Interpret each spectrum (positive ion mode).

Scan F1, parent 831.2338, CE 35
286.047 4
301.070 100 C16H13O6+
302.073 27
303.076 2
What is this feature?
C39H43O20+; most likely C39H43O20 as [M]+. No structure assigned. A better scan would help confirm this. Estimated probability 0.79. RT 38.4 min.
Chance of each structure for C39H43O20 [M]+: Alatanin 2, COc1cc(-c2[o+]c3cc(O)cc(O)c3cc2OC2OC(COC3OC(CO)C(O)C(O)C3O)C(OC(=O)C=Cc3cc(OC)c(O)c(OC)c3)C(O)C2O)ccc1O 0.07; COc1cc(-c2[o+]c3cc(O)cc(OC4OC(CO)C(O)C(O)C4O)c3cc2OC2OC(COC(=O)C=Cc3cc(OC)c(O)c(OC)c3)C(O)C(O)C2O)ccc1O (in silico) 0.05; COc1cc(-c2[o+]c3cc(O)cc(O)c3cc2OC2OC(COC3OC(COC(=O)C=Cc4cc(OC)c(O)c(OC)c4)C(O)C(O)C3O)C(O)C(O)C2O)ccc1O (in silico) 0.03; something else 0.85

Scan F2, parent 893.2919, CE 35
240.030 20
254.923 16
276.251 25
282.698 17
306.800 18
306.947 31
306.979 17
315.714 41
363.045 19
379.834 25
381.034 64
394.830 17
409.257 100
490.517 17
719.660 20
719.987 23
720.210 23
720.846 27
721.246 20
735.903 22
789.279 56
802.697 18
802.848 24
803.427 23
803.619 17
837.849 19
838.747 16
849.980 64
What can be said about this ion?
Tentative composition C38H53O24+. Much of the strong signal is not assigned to this ion. RT 35.3 min.

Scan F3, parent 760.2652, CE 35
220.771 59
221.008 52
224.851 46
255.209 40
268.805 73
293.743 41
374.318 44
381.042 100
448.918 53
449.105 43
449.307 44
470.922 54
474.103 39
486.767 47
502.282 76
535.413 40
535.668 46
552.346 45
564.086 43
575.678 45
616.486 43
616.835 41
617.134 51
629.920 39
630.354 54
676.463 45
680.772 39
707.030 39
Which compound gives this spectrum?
Tentative composition C33H46NO19+. Much of the strong signal is not assigned to this ion. RT 38.5 min.

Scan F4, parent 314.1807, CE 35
154.833 2
159.112 2
185.897 3
198.047 3
263.104 3
297.154 100 C12H25O8+ (NH3 lost)
What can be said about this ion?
Tentative composition C12H28NO8+. Another ion of the same compound would help confirm this. Estimated probability 0.76. RT 35.7 min.

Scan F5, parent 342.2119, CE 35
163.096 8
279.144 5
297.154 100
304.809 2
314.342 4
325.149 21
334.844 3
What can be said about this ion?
Precursor loses C2H7N to 297.154. Ranked ion formulas (unconfirmed): C14H32NO8+ 0.43. RT 35.9 min.

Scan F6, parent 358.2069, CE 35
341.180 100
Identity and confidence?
Precursor loses NH3 to 341.180. Ranked ion formulas (unconfirmed): C14H32NO9+ 0.89. The first would be C14H28O9 as [M+NH4]+. RT 37.4 min.

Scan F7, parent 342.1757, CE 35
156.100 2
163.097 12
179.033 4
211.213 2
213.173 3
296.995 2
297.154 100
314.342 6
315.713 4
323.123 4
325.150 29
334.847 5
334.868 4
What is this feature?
Precursor loses NH3 to 325.150, CH3NO to 297.154. Ranked ion formulas (unconfirmed): C13H28NO9+ 0.89. The first would be C13H24O9 as [M+NH4]+. If C13H28NO9+: main product ions: 325.150 C13H25O9+, 297.154 C12H25O8+, 163.097 C7H15O4+. RT 36.0 min.

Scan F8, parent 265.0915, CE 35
69.918 3
70.943 3
73.051 7
89.870 4
89.941 3
89.944 4
96.901 4
123.100 4
123.103 4
124.983 4
145.828 4
145.836 4
192.217 9
211.060 18 C10H11O5+ (3 H2O lost)
228.970 4
229.071 100 C10H13O6+ (2 H2O lost)
229.149 4
235.117 5
235.184 6
246.958 4
247.048 3
247.082 70 C10H15O7+ (H2O lost)
247.135 5
247.147 4
247.242 13
Identity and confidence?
Tentative composition C10H17O8+. Estimated probability 0.86. RT 36.2 min.

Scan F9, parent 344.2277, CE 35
147.044 11 C9H7O2+
165.055 10 C9H9O3+
327.201 100 C14H31O8+ (NH3 lost)
328.205 7
Identity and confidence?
Tentatively heptaethylene glycol, OCCOCCOCCOCCOCCOCCOCCO or a related isomer (C14H30O8, [M+NH4]+). Another ion of the same compound would help confirm this. Estimated probability 0.58. RT 36.8 min.

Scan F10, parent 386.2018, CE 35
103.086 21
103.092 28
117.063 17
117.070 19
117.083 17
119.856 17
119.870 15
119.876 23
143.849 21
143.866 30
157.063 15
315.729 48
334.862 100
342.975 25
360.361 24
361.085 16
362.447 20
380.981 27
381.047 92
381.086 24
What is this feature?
No confident match or formula. RT 35.6 min.

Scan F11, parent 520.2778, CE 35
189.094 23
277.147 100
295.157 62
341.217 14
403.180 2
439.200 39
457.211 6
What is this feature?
Ranked ion formulas (unconfirmed): C21H46NO11S+ 0.10. RT 36.1 min.

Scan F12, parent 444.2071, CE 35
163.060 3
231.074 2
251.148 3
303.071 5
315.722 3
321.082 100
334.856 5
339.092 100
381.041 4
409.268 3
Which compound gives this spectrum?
C17H34NO12+; most likely C17H30O12 as [M+NH4]+. No structure assigned. Much of the strong signal is not assigned to this ion. RT 36.5 min.

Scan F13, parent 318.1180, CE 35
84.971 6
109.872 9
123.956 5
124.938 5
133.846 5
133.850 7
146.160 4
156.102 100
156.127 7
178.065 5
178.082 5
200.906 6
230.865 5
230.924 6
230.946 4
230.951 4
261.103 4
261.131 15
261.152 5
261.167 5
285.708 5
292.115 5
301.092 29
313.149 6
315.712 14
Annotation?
Precursor loses NH3 to 301.092. Ranked ion formulas (unconfirmed): C13H20NO8+ 0.30. RT 35.8 min.

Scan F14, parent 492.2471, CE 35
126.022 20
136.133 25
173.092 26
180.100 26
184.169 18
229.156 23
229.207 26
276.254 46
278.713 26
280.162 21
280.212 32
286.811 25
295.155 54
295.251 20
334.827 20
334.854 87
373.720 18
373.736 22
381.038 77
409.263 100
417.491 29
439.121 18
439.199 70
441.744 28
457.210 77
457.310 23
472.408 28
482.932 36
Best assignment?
Precursor loses H2O + NH3 to 457.210. RT 35.8 min.

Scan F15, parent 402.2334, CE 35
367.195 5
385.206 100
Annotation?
Precursor loses NH3 to 385.206. Ranked ion formulas (unconfirmed): C16H36NO10+ 0.89. The first would be C16H32O10 as [M+NH4]+. If C16H36NO10+: fragment formulas: 385.206 C16H33O10+, 367.195 C16H31O9+. RT 39.0 min.

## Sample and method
Listed for the study as a whole: Petroselinum crispum, blank sample
Instrument: LTQ-FT (Thermo Fisher Scientific)
Run details: organism: Petroselinum crispum; cultivar: Paramount; tissue: shoot; treatment: greenhouse grown, 34S labeled
Dataset: LC-MS analysis of parsley
